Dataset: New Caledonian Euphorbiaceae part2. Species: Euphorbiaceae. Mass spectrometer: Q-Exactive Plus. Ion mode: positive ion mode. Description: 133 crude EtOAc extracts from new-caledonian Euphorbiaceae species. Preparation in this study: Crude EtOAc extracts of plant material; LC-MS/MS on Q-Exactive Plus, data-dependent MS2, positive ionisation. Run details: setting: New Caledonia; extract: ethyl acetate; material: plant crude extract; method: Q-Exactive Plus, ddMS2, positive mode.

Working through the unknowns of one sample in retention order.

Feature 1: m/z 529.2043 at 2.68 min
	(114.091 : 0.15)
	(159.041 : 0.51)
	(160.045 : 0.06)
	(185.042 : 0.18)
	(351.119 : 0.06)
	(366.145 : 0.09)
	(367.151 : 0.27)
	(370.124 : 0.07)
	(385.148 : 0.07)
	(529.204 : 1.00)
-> By mass alone: 114.091 C6H12NO+.

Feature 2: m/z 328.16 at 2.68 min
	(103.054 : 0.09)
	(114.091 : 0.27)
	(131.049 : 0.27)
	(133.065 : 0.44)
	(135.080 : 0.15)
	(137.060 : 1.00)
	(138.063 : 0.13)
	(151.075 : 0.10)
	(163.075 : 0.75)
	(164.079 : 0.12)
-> By mass alone: 114.091 C6H12NO+, 103.054 C8H7+.

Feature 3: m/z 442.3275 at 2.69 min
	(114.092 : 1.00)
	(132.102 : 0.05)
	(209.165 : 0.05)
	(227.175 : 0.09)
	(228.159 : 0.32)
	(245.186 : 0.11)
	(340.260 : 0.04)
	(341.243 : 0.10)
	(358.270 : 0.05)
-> By mass alone: 114.092 C6H12NO+.

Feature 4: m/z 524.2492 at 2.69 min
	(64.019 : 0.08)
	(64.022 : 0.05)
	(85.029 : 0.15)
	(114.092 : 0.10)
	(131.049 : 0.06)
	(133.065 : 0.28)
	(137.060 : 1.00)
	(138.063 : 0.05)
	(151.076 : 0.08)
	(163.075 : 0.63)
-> By mass alone: 114.092 C6H12NO+, 85.029 C4H5O2+, 64.019 C4H2N+.

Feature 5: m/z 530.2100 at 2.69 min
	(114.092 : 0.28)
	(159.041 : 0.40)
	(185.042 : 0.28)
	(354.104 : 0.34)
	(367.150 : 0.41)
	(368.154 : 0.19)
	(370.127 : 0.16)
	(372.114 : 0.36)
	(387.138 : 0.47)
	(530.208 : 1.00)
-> Tentative composition C26H34NaO10+. What was isolated is the M+1 isotope of that ion.

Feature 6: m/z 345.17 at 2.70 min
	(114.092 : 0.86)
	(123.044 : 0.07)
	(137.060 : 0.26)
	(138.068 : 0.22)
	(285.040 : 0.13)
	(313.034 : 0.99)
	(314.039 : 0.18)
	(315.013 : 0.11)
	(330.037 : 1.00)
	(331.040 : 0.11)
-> By mass alone: 123.044 C7H7O2+, 114.092 C6H12NO+.

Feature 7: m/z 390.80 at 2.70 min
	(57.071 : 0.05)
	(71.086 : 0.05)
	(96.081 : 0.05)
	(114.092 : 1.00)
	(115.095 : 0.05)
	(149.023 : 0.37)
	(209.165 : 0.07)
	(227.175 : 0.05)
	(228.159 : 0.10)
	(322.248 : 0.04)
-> By mass alone: 114.092 C6H12NO+, 71.086 C5H11+.

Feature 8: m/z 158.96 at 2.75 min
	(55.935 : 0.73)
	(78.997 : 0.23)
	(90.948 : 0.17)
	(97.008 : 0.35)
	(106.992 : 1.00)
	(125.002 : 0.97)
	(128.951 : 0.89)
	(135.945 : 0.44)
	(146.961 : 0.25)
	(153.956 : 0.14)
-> Reads as inorganic or metal-containing ion.

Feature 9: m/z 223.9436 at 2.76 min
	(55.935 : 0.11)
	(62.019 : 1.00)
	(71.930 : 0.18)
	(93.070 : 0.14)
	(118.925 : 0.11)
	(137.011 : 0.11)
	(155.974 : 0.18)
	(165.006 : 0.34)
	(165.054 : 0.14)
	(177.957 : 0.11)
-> Reads as inorganic or metal-containing ion.

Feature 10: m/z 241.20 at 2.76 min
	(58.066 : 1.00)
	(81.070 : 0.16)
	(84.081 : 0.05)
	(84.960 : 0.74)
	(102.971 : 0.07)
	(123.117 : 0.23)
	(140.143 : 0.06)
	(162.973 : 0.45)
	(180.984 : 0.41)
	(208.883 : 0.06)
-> By mass alone: 123.117 C9H15+, 81.070 C6H9+, 58.066 C3H8N+.

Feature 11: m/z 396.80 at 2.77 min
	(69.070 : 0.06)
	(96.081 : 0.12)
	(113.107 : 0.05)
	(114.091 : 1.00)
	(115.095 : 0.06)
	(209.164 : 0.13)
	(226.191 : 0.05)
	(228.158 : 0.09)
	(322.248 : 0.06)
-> By mass alone: 114.091 C6H12NO+, 96.081 C6H10N+, 69.070 C5H9+.

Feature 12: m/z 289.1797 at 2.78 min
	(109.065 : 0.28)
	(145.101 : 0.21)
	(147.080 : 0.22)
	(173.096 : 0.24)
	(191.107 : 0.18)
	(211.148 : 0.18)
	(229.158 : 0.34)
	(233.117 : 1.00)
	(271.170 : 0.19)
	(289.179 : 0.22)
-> By mass alone: 145.101 C11H13+, 109.065 C7H9O+.

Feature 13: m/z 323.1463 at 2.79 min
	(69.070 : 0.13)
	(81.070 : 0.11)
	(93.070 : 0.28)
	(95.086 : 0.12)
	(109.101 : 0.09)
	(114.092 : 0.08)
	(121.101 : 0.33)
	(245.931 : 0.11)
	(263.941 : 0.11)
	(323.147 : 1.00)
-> By mass alone: 114.092 C6H12NO+, 109.101 C8H13+, 95.086 C7H11+, 93.070 C7H9+, 81.070 C6H9+, 69.070 C5H9+.

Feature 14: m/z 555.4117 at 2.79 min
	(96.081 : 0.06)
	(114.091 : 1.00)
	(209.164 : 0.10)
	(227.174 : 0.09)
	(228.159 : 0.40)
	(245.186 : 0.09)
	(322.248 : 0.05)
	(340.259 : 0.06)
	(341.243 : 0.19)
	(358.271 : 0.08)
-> By mass alone: 114.091 C6H12NO+, 96.081 C6H10N+.

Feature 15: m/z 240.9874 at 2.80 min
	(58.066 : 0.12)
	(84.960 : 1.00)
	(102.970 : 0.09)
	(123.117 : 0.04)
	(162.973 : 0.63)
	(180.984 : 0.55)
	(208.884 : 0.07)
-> Reads as inorganic or metal-containing ion.

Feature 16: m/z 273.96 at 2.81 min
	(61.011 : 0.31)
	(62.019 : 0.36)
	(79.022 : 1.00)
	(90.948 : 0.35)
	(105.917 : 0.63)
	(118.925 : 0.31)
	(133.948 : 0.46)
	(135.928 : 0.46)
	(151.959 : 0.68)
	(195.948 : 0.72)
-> Reads as inorganic or metal-containing ion. A better scan would help confirm this.

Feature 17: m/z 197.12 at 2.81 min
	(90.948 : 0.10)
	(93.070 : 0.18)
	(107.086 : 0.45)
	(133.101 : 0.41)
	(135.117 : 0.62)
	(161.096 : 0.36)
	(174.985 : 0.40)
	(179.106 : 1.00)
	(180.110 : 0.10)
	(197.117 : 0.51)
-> No confident match or formula.

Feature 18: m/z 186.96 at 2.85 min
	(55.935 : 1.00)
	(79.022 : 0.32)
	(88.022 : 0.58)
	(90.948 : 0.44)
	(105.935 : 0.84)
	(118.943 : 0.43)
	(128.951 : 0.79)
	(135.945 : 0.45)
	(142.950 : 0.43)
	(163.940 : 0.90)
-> Reads as inorganic or metal-containing ion.

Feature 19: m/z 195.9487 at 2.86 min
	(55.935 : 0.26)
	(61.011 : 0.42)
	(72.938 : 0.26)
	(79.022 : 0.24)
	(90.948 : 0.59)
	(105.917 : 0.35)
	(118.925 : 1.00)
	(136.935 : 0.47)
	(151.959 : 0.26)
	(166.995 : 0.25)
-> Reads as inorganic or metal-containing ion.

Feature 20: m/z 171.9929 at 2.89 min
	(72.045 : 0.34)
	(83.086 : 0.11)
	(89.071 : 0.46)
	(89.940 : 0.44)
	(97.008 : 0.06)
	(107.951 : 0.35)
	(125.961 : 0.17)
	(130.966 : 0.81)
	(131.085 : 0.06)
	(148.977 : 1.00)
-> Reads as inorganic or metal-containing ion.

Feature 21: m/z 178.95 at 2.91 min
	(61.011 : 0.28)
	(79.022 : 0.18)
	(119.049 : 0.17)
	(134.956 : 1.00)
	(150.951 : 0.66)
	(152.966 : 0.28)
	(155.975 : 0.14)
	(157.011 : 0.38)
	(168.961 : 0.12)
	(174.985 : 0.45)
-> Reads as inorganic or metal-containing ion.

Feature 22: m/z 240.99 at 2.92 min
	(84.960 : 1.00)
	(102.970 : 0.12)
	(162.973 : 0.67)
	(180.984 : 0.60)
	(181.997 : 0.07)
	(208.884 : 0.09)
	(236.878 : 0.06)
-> Reads as inorganic or metal-containing ion.

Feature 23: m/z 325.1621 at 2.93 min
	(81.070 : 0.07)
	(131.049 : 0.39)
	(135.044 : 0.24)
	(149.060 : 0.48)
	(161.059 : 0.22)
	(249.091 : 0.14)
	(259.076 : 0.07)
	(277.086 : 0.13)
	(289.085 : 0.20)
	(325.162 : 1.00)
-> By mass alone: 81.070 C6H9+.

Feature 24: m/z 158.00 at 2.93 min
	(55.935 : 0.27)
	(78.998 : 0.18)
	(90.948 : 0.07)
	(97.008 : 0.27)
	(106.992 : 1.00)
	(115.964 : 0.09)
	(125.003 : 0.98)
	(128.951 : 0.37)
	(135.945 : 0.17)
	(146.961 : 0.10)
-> Reads as inorganic or metal-containing ion.

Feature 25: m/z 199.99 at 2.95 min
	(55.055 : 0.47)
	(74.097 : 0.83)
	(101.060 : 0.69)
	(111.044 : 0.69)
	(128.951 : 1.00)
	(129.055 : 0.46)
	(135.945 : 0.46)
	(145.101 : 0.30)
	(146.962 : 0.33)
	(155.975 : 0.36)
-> Likely iron adduct ion: FeC4H13O3Cl+. A better scan would help confirm this.

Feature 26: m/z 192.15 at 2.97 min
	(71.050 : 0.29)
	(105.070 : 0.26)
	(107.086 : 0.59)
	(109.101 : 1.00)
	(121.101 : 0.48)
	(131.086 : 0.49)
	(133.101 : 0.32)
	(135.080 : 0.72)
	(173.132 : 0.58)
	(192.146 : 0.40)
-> By mass alone: 135.080 C9H11O+, 131.086 C10H11+, 109.101 C8H13+, 107.086 C8H11+, 105.070 C8H9+.

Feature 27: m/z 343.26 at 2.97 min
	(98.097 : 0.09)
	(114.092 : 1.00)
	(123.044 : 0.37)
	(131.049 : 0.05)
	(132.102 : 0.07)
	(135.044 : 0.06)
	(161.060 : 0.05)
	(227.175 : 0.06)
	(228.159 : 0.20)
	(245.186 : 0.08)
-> By mass alone: 132.102 C6H14NO2+, 123.044 C7H7O2+, 114.092 C6H12NO+, 98.097 C6H12N+.

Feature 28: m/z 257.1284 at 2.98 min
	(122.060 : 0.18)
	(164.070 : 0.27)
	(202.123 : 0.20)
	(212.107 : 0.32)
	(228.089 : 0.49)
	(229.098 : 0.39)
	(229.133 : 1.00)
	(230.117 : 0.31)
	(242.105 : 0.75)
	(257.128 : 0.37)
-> By mass alone: 122.060 C7H8NO+.

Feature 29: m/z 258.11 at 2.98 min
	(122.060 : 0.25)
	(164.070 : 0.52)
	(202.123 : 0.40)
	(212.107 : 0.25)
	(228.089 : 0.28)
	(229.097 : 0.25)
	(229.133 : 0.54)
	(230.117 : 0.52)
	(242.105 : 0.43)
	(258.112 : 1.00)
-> By mass alone: 122.060 C7H8NO+.

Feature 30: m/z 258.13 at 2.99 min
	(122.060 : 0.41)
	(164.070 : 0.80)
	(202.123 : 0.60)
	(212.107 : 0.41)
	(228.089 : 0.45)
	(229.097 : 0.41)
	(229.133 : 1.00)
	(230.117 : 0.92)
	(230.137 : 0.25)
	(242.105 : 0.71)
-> Not annotated.

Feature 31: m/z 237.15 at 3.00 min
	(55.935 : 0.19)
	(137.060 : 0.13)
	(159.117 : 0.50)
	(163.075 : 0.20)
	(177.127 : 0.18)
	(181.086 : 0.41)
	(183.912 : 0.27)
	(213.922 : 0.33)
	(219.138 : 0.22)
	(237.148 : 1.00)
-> By mass alone: 159.117 C12H15+.

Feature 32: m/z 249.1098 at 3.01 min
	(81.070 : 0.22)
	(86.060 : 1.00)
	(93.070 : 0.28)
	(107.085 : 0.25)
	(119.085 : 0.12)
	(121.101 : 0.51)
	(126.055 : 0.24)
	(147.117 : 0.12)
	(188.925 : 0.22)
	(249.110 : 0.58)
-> By mass alone: 147.117 C11H15+, 126.055 C6H8NO2+, 119.085 C9H11+, 107.085 C8H11+, 93.070 C7H9+, 86.060 C4H8NO+, 81.070 C6H9+.

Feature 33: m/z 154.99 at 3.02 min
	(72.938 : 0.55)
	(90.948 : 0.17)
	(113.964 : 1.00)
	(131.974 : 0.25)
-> Reads as inorganic or metal-containing ion.

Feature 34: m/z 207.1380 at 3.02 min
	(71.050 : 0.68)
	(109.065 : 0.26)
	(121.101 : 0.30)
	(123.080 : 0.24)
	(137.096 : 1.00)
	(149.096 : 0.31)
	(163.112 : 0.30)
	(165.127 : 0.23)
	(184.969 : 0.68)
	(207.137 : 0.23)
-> By mass alone: 163.112 C11H15O+, 149.096 C10H13O+, 137.096 C9H13O+, 123.080 C8H11O+, 109.065 C7H9O+, 71.050 C4H7O+.
